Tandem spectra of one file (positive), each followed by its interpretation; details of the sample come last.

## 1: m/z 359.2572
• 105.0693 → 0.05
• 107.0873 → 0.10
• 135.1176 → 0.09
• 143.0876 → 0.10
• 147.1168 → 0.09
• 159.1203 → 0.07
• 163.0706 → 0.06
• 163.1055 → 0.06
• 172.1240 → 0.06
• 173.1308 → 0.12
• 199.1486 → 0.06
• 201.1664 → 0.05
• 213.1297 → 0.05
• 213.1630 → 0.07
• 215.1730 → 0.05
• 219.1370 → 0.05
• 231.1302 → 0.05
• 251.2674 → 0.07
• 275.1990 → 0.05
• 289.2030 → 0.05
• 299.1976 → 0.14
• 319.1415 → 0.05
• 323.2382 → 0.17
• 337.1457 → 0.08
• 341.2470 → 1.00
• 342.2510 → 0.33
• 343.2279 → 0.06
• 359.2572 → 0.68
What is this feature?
C23H35O3+; most likely C23H34O3 as [M+H]+. No structure assigned. Eluted at 255 s.
Fragment ions: m/z 359.2572 precursor | m/z 341.2470 C23H33O2+ (loss of H2O) | m/z 219.1370 C14H19O2+ (loss of C9H16O) | m/z 213.1630 C16H21+ (loss of C7H14O3) | m/z 199.1486 C15H19+ (loss of C8H16O3) | m/z 147.1168 C11H15+ | m/z 135.1176 C10H15+ | m/z 105.0693 C8H9+

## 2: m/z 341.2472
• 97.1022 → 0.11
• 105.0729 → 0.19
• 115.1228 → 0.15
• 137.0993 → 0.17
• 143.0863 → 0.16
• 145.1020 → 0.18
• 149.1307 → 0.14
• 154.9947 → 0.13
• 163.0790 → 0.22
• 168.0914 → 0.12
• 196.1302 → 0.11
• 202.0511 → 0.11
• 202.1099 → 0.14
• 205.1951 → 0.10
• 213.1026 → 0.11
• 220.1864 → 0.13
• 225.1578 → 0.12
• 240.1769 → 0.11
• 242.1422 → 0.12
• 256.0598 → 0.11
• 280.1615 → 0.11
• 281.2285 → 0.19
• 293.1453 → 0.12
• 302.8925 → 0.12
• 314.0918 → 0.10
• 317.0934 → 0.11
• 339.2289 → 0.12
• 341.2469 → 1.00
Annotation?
Composition C23H33O2+; not identified further. This scan alone may not settle the call. Some main peaks are unassigned, so the spectrum may be mixed. Eluted at 259 s.

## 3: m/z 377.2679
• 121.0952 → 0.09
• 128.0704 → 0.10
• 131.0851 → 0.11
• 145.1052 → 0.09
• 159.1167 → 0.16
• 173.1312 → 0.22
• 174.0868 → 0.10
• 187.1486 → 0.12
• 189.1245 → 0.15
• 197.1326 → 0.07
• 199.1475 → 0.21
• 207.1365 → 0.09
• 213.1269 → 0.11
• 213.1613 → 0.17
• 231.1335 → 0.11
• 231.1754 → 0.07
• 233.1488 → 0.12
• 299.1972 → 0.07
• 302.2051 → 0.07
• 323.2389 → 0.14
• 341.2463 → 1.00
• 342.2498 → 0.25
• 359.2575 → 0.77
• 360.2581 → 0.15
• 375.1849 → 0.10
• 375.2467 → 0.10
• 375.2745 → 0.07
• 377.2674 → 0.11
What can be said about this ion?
C23H37O4+; most likely C23H36O4 as [M+H]+. No structure assigned. Eluted at 257 s.
Fragment ions: m/z 377.2674 precursor | m/z 359.2575 C23H35O3+ (loss of H2O) | m/z 341.2463 C23H33O2+ (loss of 2 H2O) | m/z 199.1475 C15H19+ (loss of C8H18O4) | m/z 197.1326 C15H17+ (loss of C8H20O4) | m/z 187.1486 C14H19+ (loss of C9H18O4) | m/z 173.1312 C13H17+ | m/z 159.1167 C12H15+ | m/z 131.0851 C10H11+

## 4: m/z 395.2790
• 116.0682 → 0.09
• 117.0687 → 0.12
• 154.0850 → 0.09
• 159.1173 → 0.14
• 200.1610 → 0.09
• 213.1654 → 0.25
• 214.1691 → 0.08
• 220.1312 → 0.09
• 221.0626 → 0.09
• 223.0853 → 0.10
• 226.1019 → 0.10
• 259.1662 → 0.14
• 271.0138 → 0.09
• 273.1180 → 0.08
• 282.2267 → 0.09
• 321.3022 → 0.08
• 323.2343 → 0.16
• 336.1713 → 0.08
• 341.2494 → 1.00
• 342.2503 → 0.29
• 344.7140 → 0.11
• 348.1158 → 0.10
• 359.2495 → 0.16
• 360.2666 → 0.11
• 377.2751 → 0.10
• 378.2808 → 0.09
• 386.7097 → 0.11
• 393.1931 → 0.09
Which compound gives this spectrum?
Ion formula probably C23H39O5+. Eluted at 257 s.

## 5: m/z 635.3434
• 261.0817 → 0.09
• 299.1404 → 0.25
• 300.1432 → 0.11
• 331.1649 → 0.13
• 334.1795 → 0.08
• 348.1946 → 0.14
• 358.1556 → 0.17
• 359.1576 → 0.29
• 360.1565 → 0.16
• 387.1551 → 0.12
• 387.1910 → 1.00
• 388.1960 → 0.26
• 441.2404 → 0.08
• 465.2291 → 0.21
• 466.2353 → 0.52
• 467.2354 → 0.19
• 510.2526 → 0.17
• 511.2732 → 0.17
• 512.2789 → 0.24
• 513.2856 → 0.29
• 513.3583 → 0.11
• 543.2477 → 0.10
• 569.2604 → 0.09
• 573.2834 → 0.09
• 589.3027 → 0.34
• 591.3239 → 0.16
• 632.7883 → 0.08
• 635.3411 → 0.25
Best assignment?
Precursor loses C2H6O to 589.3027. Formula: undetermined. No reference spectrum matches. Eluted at 257 s.

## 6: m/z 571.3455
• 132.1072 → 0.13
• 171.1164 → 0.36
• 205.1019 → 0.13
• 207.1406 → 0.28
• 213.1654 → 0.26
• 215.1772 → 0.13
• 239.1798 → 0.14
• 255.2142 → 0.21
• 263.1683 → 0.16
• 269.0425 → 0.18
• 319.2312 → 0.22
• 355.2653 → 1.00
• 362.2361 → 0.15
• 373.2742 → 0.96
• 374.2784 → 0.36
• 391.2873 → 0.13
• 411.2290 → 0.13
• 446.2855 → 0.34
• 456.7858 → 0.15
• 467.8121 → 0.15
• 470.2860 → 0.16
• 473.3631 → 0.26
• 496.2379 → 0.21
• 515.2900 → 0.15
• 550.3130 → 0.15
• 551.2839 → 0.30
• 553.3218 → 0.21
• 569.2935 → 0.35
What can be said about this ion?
By mass alone: 171.1164 C13H15+. Formula: undetermined. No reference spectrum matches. Eluted at 265 s.

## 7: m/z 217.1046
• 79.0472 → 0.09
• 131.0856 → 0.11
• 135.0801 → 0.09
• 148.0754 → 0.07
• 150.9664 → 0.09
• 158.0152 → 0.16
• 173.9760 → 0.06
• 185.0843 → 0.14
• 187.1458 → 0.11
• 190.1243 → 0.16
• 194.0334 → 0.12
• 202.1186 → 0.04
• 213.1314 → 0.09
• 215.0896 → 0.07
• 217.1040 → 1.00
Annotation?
By mass alone: 131.0856 C10H11+. Formula: undetermined. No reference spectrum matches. Eluted at 261 s.

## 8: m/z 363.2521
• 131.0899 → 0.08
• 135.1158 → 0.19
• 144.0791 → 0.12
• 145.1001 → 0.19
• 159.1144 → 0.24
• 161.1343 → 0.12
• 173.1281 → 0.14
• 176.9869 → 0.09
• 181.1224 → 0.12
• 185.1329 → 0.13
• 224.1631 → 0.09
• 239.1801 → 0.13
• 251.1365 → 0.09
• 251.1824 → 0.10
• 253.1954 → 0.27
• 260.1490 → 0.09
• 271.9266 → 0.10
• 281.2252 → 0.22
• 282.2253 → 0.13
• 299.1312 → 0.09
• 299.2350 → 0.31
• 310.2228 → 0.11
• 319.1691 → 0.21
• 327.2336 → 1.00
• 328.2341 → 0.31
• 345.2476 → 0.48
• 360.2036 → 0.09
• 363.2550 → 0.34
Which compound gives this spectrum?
C22H35O4+; most likely C22H34O4 as [M+H]+. No structure assigned. Eluted at 261 s.

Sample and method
Organism: Mus musculus
MS platform: Bruker impact HD (Q-TOF)
Sample metadata: time: embryonic day 15.5
Study: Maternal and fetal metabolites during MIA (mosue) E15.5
